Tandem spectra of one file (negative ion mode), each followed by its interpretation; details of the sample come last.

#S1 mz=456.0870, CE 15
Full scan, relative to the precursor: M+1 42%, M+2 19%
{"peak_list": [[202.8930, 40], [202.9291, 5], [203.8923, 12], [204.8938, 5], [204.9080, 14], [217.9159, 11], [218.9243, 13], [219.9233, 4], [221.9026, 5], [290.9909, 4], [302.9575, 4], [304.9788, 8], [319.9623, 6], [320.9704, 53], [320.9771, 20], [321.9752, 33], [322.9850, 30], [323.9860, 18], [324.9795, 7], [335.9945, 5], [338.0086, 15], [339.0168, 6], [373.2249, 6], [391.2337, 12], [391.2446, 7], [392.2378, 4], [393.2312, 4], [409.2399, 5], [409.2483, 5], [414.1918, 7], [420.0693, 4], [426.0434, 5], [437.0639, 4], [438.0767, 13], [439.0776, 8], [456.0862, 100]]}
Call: Reads as inorganic or metal-containing ion. (p = 0.80). Eluted at 12.6 min.

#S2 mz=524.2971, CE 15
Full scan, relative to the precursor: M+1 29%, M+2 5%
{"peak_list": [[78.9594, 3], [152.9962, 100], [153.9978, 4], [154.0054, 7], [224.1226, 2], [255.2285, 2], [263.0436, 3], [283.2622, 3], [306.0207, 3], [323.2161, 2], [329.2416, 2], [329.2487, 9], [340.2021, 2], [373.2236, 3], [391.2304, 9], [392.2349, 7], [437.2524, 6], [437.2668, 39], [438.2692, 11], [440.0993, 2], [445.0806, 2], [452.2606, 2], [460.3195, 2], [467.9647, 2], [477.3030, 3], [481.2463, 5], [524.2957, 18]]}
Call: Probably LPS 18:0, C24H48NO9P, as [M-H]-. (p = 0.75). Eluted at 12.7 min.
Peaks:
152.9962 = C3H6O5P-
329.2487 = C22H33O2- (loss of C2H14NO7P)
392.2349 = C22H35NO3P- (loss of C2H12O6)
437.2668 = C21H42O7P- (loss of C3H5NO2)
524.2957 = C24H47NO9P- (precursor)

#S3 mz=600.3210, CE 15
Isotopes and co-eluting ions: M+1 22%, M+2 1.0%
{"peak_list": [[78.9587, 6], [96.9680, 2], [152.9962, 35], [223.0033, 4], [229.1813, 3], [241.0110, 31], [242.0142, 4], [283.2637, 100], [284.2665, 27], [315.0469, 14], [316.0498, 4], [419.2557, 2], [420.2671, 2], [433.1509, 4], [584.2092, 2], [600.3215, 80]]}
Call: Probably LPI 18:0, C27H53O12P, as [M-H]-. What was isolated is the M+1 isotope of that ion. (p = 0.79). Eluted at 12.5 min.

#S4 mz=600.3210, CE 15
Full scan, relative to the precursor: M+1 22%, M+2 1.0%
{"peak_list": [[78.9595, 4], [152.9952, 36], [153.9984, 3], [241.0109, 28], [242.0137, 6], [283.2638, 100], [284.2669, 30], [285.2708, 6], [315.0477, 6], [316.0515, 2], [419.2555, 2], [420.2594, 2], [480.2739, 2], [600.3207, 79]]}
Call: Probably LPI 18:0, C27H53O12P, as [M-H]-. What was isolated is the M+1 isotope of that ion. (p = 0.79). Eluted at 12.5 min.

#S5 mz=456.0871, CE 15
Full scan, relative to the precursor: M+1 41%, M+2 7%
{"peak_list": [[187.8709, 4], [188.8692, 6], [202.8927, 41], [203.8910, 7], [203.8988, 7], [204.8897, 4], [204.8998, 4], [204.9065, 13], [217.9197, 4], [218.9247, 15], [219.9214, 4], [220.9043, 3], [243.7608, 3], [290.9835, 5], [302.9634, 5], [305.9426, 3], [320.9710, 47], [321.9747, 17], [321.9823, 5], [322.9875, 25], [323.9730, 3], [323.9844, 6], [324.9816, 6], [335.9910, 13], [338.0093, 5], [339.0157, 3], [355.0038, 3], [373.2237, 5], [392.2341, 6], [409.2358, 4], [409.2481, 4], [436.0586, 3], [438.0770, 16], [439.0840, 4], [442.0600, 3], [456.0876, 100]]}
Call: Reads as inorganic or metal-containing ion. (p = 0.80). Eluted at 12.5 min.

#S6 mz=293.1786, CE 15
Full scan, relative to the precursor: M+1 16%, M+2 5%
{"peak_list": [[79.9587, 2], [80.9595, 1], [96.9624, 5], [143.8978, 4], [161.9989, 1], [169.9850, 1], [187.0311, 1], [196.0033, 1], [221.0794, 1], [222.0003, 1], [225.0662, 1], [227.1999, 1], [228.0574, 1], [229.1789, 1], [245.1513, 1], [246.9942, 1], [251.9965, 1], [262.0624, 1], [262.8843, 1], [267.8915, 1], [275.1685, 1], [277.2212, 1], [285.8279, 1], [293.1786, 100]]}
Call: Tentative composition C14H29O4S-. Eluted at 12.6 min.

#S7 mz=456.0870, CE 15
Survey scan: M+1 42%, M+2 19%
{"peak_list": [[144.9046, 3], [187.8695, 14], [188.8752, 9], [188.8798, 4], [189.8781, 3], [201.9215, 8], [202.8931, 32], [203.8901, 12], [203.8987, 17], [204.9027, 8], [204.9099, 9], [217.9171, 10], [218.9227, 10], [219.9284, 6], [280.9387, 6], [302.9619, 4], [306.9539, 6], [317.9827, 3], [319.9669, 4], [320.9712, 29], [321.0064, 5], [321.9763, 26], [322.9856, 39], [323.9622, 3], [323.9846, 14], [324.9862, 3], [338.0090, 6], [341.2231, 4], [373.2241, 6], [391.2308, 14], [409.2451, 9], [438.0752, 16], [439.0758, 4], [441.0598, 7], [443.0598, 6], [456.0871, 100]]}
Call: Reads as inorganic or metal-containing ion. (p = 0.80). Eluted at 12.6 min.

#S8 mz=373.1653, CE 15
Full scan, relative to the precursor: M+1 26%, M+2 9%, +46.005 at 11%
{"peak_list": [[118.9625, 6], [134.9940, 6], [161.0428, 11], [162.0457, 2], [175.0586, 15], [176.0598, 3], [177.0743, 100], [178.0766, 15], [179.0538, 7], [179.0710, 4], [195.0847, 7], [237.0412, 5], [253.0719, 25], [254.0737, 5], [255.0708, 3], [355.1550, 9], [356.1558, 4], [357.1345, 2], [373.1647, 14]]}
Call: Unassigned. Eluted at 12.6 min.

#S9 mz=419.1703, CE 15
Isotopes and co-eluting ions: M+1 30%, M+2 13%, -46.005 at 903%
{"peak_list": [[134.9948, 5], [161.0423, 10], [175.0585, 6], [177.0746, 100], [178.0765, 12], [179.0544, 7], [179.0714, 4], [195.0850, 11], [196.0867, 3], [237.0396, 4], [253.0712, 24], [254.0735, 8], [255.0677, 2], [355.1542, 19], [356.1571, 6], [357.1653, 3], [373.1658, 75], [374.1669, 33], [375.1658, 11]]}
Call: Tentative composition C23H31O3S2-. (p = 0.65). Eluted at 12.6 min.
Peaks:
134.9948 = C4H7OS2-
161.0423 = C10H9S-
175.0585 = C11H11S-
177.0746 = C11H13S-
195.0850 = C11H15OS-
253.0712 = C13H17OS2- (loss of C10H14O2)
355.1542 = C22H27S2- (loss of CH2O2 + H2O)
373.1658 = C22H29OS2- (loss of CH2O2)

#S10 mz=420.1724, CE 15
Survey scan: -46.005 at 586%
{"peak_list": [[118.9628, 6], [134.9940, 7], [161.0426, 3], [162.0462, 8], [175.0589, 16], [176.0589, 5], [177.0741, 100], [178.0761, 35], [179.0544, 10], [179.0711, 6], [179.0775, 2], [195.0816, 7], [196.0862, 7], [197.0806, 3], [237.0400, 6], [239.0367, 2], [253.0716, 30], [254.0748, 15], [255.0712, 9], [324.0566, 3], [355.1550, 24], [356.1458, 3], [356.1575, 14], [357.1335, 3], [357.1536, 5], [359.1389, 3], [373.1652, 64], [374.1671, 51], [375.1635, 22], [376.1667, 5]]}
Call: Neutral losses: CH2O2 to 374.1671, CH2O2 + H2O to 356.1575. Eluted at 12.7 min.

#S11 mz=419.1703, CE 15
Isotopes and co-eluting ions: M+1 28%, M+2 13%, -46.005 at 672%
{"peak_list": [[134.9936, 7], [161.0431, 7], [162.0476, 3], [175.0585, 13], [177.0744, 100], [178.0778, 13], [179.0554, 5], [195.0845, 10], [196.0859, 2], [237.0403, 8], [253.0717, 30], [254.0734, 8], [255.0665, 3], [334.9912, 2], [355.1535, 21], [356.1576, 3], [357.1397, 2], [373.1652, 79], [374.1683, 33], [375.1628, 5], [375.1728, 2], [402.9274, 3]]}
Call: Tentative composition C23H31O3S2-. (p = 0.65). Eluted at 12.5 min.
Peaks:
134.9936 = C4H7OS2-
161.0431 = C10H9S-
175.0585 = C11H11S-
177.0744 = C11H13S-
195.0845 = C11H15OS-
237.0403 = C12H13OS2- (loss of C11H18O2)
253.0717 = C13H17OS2- (loss of C10H14O2)
373.1652 = C22H29OS2- (loss of CH2O2)

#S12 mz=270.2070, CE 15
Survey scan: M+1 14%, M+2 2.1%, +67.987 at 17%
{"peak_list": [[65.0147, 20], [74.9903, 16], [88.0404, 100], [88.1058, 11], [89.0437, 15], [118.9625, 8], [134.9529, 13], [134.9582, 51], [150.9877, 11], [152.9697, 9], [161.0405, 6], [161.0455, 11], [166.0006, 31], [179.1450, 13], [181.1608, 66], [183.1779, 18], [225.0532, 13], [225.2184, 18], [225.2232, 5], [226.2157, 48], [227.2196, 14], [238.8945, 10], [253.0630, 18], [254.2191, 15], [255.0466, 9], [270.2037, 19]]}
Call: Tentative composition C15H28NO3-. Much of the strong signal is not assigned to this ion. Eluted at 12.7 min.

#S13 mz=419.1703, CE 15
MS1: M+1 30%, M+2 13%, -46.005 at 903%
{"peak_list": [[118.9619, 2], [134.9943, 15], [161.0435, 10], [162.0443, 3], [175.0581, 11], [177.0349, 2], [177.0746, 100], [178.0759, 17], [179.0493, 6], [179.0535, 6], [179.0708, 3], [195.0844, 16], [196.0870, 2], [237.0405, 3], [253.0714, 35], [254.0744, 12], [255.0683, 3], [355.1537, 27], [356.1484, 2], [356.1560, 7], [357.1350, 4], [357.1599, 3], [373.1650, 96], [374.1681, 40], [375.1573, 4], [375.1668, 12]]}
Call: Tentative composition C23H31O3S2-. (p = 0.65). Eluted at 12.6 min.
Peaks:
134.9943 = C4H7OS2-
161.0435 = C10H9S-
175.0581 = C11H11S-
177.0746 = C11H13S-
179.0493 = C13H7O-
179.0535 = C10H11OS-
195.0844 = C11H15OS-
253.0714 = C13H17OS2- (loss of C10H14O2)
357.1350 = C21H25OS2- (loss of C2H6O2)
373.1650 = C22H29OS2- (loss of CH2O2)

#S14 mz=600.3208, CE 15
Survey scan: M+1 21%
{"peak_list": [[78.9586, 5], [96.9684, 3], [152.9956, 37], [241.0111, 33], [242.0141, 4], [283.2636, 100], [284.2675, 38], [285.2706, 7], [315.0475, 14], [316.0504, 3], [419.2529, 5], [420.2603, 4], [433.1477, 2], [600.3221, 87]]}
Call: Probably LPI 18:0, C27H53O12P, as [M-H]-. What was isolated is the M+1 isotope of that ion. (p = 0.79). Eluted at 12.6 min.

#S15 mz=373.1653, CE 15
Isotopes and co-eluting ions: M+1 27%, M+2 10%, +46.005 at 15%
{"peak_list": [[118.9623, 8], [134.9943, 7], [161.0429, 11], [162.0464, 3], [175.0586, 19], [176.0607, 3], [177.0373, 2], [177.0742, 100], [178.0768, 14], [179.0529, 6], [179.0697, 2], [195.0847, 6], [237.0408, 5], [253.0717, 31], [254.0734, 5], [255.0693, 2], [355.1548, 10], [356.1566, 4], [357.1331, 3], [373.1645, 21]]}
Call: No confident match or formula. Eluted at 12.5 min.

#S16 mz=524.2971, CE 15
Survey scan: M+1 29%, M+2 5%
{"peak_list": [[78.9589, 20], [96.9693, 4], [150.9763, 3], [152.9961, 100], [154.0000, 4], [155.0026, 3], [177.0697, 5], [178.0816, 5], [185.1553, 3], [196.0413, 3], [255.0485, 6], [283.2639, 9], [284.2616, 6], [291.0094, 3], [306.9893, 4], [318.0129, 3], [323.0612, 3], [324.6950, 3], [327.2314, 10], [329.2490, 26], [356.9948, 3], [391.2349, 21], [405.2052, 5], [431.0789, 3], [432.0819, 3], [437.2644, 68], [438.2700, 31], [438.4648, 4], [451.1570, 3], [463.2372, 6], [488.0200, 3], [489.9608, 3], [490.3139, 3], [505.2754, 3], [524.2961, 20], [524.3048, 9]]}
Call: A weak lead: LPS 18:0, C24H48NO9P, [M-H]-. (p = 0.50). Eluted at 12.7 min.
Peaks:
78.9589 = O3P-
152.9961 = C3H6O5P-
177.0697 = C14H9-
283.2639 = C18H35O2-
329.2490 = C22H33O2- (loss of C2H14NO7P)
405.2052 = C19H34O7P- (loss of C5H13NO2)
524.2961 = C24H47NO9P- (precursor)
524.3048 = C24H47NO9P- (precursor)

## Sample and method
MS platform: Waters SYNAPT G2-S
